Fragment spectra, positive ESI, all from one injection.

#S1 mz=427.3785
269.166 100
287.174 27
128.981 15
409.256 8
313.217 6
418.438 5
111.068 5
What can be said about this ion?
Ion formula C26H51O4+; adduct and structure open. This scan alone may not settle the call. Some main peaks are unassigned, so the spectrum may be mixed. RT 16.7 min.

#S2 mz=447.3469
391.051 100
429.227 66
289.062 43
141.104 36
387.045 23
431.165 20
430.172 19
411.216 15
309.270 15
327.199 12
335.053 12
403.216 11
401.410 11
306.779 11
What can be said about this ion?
Ion formula probably C28H47O4+. Some main peaks are unassigned, so the spectrum may be mixed. RT 16.9 min.

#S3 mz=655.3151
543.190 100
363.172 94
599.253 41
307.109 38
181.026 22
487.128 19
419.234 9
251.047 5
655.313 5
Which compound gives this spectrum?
Neutral losses: C4H8 to 599.253. Tentative formulas, best first: C40H44N2NaO5+ (98% of fragment height). RT 17.0 min.

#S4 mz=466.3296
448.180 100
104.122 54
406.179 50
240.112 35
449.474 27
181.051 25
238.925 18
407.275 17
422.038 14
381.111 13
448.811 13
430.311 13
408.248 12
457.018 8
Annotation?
Ion formula C23H49NO6P+; adduct and structure open. This scan alone may not settle the call. RT 17.1 min.

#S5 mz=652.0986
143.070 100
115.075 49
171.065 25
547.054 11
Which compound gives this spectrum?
Tentative formulas, best first: C23H26NO21+ (80% of fragment height). Assuming C23H26NO21+: peaks explained: 547.054 C20H19O18+, 171.065 C8H11O4+, 143.070 C7H11O3+, 115.075 C6H11O2+. RT 17.1 min.

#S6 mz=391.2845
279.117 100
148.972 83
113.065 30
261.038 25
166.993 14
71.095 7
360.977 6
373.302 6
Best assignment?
Ion formula probably C24H39O4+. This scan alone may not settle the call. Some main peaks are unassigned, so the spectrum may be mixed. RT 17.1 min.

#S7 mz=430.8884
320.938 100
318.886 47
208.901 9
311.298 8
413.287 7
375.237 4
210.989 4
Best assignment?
Likely inorganic or metal-containing ion. This scan alone may not settle the call. RT 17.2 min.

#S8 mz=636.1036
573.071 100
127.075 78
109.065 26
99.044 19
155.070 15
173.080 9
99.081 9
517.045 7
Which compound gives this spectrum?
Tentative formulas, best first: C23H26NO20+ (86% of fragment height). Assuming C23H26NO20+: peaks explained: 573.071 C22H21O18+, 517.045 C19H17O17+, 173.080 C8H13O4+, 155.070 C8H11O3+, 127.075 C7H11O2+, 109.065 C7H9O+, 99.081 C6H11O+, 99.044 C5H7O2+. RT 17.3 min.

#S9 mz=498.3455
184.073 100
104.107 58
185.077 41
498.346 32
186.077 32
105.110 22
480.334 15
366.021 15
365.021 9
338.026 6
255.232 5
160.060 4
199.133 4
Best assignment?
Neutral losses: H2O to 480.334. Small ions: 104.107 C5H14NO+. Commonly read as 104.107 (choline), though other structures fit. RT 17.5 min.

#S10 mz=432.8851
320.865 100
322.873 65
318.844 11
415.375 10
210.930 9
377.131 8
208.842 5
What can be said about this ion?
Likely inorganic or metal-containing ion. This scan alone may not settle the call. RT 17.6 min.

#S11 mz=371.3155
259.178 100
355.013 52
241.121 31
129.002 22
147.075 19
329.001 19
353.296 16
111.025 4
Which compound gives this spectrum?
Ion formula C22H43O4+; adduct and structure open. This scan alone may not settle the call. Some main peaks are unassigned, so the spectrum may be mixed. RT 17.7 min.

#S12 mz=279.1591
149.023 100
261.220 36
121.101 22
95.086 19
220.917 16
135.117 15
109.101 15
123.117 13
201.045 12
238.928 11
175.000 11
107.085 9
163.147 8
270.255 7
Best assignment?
Likely formula C16H22O4 ([M+H]+, ion C16H23O4+). Likely class: Benzene and substituted derivatives. RT 17.7 min.
Peak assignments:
- 163.147: C12H19+
- 149.023: C8H5O3+
- 135.117: C10H15+
- 123.117: C9H15+
- 121.101: C9H13+
- 109.101: C8H13+
- 107.085: C8H11+
- 95.086: C7H11+

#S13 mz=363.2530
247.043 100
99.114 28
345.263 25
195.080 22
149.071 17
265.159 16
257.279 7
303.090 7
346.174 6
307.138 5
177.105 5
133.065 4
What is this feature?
Ion formula probably C22H35O4+. Some main peaks are unassigned, so the spectrum may be mixed. RT 17.7 min.

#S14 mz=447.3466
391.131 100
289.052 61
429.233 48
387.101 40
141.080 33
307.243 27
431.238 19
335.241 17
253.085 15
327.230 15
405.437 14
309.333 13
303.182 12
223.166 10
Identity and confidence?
Ion formula probably C28H47O4+. Some main peaks are unassigned, so the spectrum may be mixed. RT 17.9 min.

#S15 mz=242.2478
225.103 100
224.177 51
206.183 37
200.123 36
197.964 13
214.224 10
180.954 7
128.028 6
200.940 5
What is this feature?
Ion formula probably C15H32NO+. This scan alone may not settle the call. RT 18.0 min.

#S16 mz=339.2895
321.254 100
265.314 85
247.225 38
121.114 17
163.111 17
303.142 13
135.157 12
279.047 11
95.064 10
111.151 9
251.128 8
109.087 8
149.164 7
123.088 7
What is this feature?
Ion formula C21H39O3+; adduct and structure open. This scan alone may not settle the call. RT 18.1 min.

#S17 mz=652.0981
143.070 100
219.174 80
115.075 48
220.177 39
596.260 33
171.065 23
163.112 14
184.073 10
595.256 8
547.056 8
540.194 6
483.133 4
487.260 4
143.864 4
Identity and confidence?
Small ions: 163.112 C11H15O+, 143.070 C7H11O3+, 115.075 C6H11O2+. RT 18.2 min.

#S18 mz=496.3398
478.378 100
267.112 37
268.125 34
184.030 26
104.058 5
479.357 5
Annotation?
Ion formula C24H51NO7P+; adduct and structure open. This scan alone may not settle the call. Some main peaks are unassigned, so the spectrum may be mixed. RT 18.2 min.

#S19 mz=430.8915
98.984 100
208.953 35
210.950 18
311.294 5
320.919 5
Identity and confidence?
Likely inorganic or metal-containing ion. RT 18.5 min.

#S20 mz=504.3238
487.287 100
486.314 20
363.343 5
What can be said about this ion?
Ion formula probably C29H47NO4P+. Another ion of the same compound would help confirm this. RT 18.6 min.

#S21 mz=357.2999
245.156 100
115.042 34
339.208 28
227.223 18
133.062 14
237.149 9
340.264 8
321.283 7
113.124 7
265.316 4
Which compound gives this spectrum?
Ion formula probably C21H41O4+. This scan alone may not settle the call. Some main peaks are unassigned, so the spectrum may be mixed. RT 18.6 min.

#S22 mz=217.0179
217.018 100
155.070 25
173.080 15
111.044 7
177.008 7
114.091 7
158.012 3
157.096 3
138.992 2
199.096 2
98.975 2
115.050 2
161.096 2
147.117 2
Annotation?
Small ions: 111.044 C6H7O2+. RT 18.6 min.

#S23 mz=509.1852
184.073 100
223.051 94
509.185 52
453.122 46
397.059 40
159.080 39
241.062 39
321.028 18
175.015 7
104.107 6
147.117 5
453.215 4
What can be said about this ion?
Neutral losses: C4H8 to 453.122. Small ions: 147.117 C11H15+, 104.107 C5H14NO+. RT 18.7 min.

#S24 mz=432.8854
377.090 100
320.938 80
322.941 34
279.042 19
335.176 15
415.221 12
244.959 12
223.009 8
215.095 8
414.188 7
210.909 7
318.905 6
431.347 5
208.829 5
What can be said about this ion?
Likely inorganic or metal-containing ion. This scan alone may not settle the call. RT 18.9 min.

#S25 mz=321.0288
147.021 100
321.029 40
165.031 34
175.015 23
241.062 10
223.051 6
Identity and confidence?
Likely metal adduct ion. RT 19.2 min.

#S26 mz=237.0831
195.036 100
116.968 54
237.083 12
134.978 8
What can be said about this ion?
Probably not a sample metabolite as such: calcium adduct ion, CaC8H21O3S+. RT 19.4 min.

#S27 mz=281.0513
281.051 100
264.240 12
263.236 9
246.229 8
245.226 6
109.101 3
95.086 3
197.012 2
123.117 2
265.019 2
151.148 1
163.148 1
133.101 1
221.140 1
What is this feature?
No annotation. RT 19.6 min.

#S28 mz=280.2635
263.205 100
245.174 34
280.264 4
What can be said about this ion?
Ion formula C18H34NO+; adduct and structure open. This scan alone may not settle the call. Some main peaks are unassigned, so the spectrum may be mixed. RT 19.7 min.

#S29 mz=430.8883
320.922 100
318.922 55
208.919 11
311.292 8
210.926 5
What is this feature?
Likely inorganic or metal-containing ion. This scan alone may not settle the call. RT 19.7 min.

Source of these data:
Sample origin: Homo sapiens
Mass spectrometer: LTQ Orbitrap Velos
Time: 12 h
Method: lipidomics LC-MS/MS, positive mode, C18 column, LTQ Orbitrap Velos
Material: cultured lung cells, lipid extract
Strain: Calu-3
Extract: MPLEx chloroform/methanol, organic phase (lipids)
Treatment: mock infection
Dataset: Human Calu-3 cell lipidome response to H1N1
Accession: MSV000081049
